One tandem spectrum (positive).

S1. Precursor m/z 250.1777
(93.0709 0.06) [C7H9+], (99.0458 0.06), (107.0866 0.06) [C8H11+], (133.1016 0.06) [C10H13+], (135.0817 0.06) [C9H11O+], (151.1126 0.06) [C10H15O+ loss of C3H10NNaO], (198.2263 0.05), (226.9573 0.08), (233.1555 0.08), (250.1775 1.00) [precursor]
Annotation: The ion is C13H25NNaO2+. Another ion of the same compound would help confirm this. (p = 0.98). tR 4.0 min.

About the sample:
Sample origin: Homo sapiens
Instrument: Q Exactive
Preparation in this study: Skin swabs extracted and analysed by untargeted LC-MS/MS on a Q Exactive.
Sample metadata: material: skin swab
Title: MS Person Group 2
Keywords: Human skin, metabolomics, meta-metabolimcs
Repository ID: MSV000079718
